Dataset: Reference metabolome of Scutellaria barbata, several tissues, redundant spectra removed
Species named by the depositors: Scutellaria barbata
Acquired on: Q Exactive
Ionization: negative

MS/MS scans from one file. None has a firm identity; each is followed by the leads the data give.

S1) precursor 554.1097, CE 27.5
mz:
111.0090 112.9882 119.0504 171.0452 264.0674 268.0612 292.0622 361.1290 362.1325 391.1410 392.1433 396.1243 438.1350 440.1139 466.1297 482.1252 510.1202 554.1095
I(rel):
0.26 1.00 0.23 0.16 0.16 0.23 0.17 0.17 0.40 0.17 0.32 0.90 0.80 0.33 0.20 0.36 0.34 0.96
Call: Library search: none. Candidate ion formulas, none certain: C30H20NO10- 0.89. The first would be C30H21NO10 as [M-H]-. Assuming C30H20NO10-: assigned ions: 438.1350 C27H20NO5-, 112.9882 C4HO4-. Losses from the precursor: CO2 to 510.1202.

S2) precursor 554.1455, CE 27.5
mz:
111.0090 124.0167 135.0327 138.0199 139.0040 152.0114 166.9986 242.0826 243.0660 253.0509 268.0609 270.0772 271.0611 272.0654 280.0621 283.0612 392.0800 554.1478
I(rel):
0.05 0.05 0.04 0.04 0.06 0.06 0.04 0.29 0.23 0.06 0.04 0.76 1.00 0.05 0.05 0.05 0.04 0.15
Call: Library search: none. Candidate ion formulas, none certain: C23H28N3O11S- 0.58. The first would be C23H29N3O11S as [M-H]-. Assuming C23H28N3O11S-: peaks explained: 268.0609 C7H14N3O6S-, 138.0199 C6H4NO3-, 111.0090 C5H3O3-.

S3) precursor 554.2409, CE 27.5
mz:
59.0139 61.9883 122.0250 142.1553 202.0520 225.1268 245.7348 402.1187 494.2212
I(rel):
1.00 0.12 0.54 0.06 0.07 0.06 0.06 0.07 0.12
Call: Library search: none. No formula scored well. Losses from the precursor: C2H4O2 to 494.2212. Low-mass fragments fit 59.0139 C2H3O2-.
